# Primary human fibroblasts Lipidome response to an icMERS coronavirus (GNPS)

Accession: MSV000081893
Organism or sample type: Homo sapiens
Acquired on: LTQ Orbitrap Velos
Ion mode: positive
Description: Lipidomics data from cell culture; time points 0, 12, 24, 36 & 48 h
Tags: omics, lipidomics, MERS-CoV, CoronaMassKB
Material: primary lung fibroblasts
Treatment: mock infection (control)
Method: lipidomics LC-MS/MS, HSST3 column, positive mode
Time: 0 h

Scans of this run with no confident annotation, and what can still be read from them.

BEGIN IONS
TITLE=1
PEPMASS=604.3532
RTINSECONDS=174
587.3251 17 C26H51O14+ (loss of NH3)
543.3016 4
349.1847 6
331.1740 4
305.1585 13 C14H25O7+
287.1479 8 C14H23O6+
283.1745 3
261.1324 11 C12H21O6+
243.1218 7 C12H19O5+
239.1481 6 C10H23O6+
221.1376 5 C10H21O5+
217.1063 7 C10H17O5+
199.0957 9 C10H15O4+
195.1220 6 C8H19O5+
177.1115 28 C8H17O4+
175.0959 7 C8H15O4+
173.0803 14 C8H13O4+
155.0698 34 C8H11O3+
151.0960 6 C6H15O4+
137.0592 5 C8H9O2+
133.0856 100 C6H13O3+
131.0699 11 C6H11O3+
129.0544 6 C6H9O3+
125.0594 10 C7H9O2+
117.0906 3
113.0594 4
111.0438 19 C6H7O2+
99.0439 29 C5H7O2+
END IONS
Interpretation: Ion C26H54NO14+, likely [M+NH4]+ of C26H50O14; structure open.

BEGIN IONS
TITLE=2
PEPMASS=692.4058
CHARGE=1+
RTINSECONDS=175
375.1994 2
331.1743 4
305.1584 3
287.1479 5 C14H23O6+
261.1320 3
243.1216 5 C12H19O5+
239.1484 3
217.1060 3
199.0957 7 C10H15O4+
195.1219 4
177.1114 22 C8H17O4+
175.0959 7 C8H15O4+
173.0803 11 C8H13O4+
155.0697 28 C8H11O3+
151.0959 4
137.0592 6 C8H9O2+
133.0855 100 C6H13O3+
131.0699 11 C6H11O3+
129.0542 7 C6H9O3+
125.0593 10 C7H9O2+
117.0906 4
113.0594 5 C6H9O2+
111.0438 21 C6H7O2+
99.0439 26 C5H7O2+
95.0490 4
END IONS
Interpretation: Ion formula probably C30H62NO16+.

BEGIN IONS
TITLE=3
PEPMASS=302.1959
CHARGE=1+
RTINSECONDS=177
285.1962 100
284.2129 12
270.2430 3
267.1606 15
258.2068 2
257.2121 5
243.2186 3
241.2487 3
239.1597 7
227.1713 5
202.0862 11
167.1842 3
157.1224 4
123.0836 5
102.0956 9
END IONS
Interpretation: Ion formula probably C15H28NO5+.

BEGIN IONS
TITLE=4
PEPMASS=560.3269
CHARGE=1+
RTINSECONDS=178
543.2993 6 C24H47O13+ (loss of NH3)
331.1741 3
305.1584 7 C14H25O7+
287.1479 7 C14H23O6+
261.1323 9 C12H21O6+
243.1217 6 C12H19O5+
239.1481 4
217.1063 6 C10H17O5+
199.0956 8 C10H15O4+
195.1220 6 C8H19O5+
177.1115 20 C8H17O4+
175.0959 8 C8H15O4+
173.0803 14 C8H13O4+
157.0852 2
155.0697 36 C8H11O3+
151.0960 7 C6H15O4+
137.0592 7 C8H9O2+
133.0855 100 C6H13O3+
131.0699 12 C6H11O3+
129.0543 10 C6H9O3+
125.0594 13 C7H9O2+
117.0907 2
113.0595 5 C6H9O2+
111.0438 27 C6H7O2+
107.0700 2
103.0388 3
99.0439 34 C5H7O2+
95.0490 4
END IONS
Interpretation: Ion C24H50NO13+, likely [M+NH4]+ of C24H46O13; structure open.

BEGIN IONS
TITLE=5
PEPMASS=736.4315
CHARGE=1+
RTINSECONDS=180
331.1736 3
305.1581 2
287.1482 5 C14H23O6+
261.1317 3
243.1219 4 C12H19O5+
239.1479 2
221.1375 2
217.1063 4
199.0956 6 C10H15O4+
195.1221 3
177.1114 22 C8H17O4+
175.0957 6 C8H15O4+
173.0801 9 C8H13O4+
155.0697 26 C8H11O3+
151.0960 3
137.0591 5 C8H9O2+
133.0855 100 C6H13O3+
131.0698 11 C6H11O3+
129.0542 7 C6H9O3+
125.0593 8 C7H9O2+
117.0906 4 C6H13O2+
113.0594 4 C6H9O2+
111.0437 20 C6H7O2+
99.0439 25 C5H7O2+
95.0489 3
END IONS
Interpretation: Ion formula probably C32H66NO17+.

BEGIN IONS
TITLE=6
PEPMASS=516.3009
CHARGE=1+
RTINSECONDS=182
499.2725 19 C22H43O12+ (loss of NH3)
455.2460 4 C20H39O11+ (loss of C2H7NO)
349.1843 3
305.1581 15
287.1475 6
261.1321 19 C12H21O6+
243.1216 7 C12H19O5+
239.1482 4 C10H23O6+
221.1375 3
217.1061 11 C10H17O5+
199.0957 10 C10H15O4+
195.1218 4 C8H19O5+
177.1114 23 C8H17O4+
175.0956 8 C8H15O4+
173.0803 16 C8H13O4+
155.0696 40 C8H11O3+
151.0959 6 C6H15O4+
137.0592 6 C8H9O2+
133.0855 100 C6H13O3+
131.0698 11 C6H11O3+
129.0542 10 C6H9O3+
125.0593 11 C7H9O2+
113.0593 5 C6H9O2+
111.0437 29 C6H7O2+
107.0699 3
103.0387 6 C4H7O3+
99.0438 35 C5H7O2+
95.0489 4
END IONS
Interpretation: Ion C22H46NO12+, likely [M+NH4]+ of C22H42O12; structure open.
Chance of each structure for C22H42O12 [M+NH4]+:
- OCCOCCOCCOCCOC1COC2C(OCCOCCOCCOCCO)COC12, p=0.11
- O=C(CCCCC(=O)OCCOCCOCCOCCO)OCCOCCOCCOCCO, p=0.05
- other, p=0.84

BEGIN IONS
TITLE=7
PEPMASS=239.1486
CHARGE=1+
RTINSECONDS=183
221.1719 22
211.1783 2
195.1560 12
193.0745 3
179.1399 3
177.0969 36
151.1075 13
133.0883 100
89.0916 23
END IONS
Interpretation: Ion formula C10H23O6+; adduct and structure open. A better scan would help confirm this. Some main peaks are unassigned, so the spectrum may be mixed.

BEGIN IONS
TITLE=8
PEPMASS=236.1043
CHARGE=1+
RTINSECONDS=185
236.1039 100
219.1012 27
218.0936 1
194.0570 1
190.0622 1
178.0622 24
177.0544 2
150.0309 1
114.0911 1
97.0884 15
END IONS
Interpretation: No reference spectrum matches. Formula candidates: C9H19NO4P+ (100% of fragment height); C14H15NNaO+ (100% of fragment height).

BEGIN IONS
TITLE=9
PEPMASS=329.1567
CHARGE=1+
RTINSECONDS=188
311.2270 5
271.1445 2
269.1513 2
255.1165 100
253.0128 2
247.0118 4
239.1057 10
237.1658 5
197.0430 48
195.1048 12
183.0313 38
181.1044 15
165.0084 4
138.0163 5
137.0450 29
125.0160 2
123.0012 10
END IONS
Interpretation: Ion formula probably C14H26NaO7+. A better scan would help confirm this. Some main peaks are unassigned, so the spectrum may be mixed.

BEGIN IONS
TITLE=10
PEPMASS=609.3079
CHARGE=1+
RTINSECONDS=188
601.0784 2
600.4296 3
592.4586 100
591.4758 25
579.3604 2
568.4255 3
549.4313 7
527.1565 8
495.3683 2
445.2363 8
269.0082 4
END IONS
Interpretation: Ion formula probably C26H50NaO14+. Another ion of the same compound would help confirm this.

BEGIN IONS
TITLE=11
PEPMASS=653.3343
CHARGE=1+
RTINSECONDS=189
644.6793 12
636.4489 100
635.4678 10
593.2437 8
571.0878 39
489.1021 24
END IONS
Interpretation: Ion formula probably C28H54NaO15+. Another ion of the same compound would help confirm this.

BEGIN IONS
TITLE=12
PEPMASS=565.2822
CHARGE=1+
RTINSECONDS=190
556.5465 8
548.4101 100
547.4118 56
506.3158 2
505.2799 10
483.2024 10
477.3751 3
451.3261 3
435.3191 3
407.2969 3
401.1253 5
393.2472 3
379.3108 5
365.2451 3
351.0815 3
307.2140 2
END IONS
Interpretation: Ion formula probably C24H46NaO13+. Another ion of the same compound would help confirm this.

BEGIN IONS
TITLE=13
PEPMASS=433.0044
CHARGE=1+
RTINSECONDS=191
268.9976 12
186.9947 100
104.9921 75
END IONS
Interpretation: Reads as salt cluster ion (C10H15O10Na6+).

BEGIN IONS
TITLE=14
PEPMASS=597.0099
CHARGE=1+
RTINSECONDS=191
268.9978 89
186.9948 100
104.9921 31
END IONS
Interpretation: Reads as salt cluster ion (C14H21O14Na8+).

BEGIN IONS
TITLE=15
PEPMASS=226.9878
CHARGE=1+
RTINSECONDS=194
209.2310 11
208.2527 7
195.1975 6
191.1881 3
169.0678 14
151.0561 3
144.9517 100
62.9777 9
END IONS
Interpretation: Reads as salt cluster ion (C4H7O5Na4+). A better scan would help confirm this.

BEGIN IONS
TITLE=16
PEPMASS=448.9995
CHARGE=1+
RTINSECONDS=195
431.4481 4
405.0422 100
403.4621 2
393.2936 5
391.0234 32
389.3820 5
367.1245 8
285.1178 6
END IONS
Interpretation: Reads as inorganic or metal-containing ion. A better scan would help confirm this.

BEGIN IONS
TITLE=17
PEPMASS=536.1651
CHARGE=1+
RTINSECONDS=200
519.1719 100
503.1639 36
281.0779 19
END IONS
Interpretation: Reads as siloxane background ion. A better scan would help confirm this.

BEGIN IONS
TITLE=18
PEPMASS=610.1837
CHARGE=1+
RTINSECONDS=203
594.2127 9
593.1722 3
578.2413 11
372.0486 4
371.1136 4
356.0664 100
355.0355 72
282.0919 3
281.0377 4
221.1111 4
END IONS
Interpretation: Reads as siloxane background ion. A better scan would help confirm this.

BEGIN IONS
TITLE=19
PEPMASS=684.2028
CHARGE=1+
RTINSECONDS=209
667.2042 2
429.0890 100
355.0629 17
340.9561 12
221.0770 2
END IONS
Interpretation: Reads as siloxane background ion. A better scan would help confirm this.
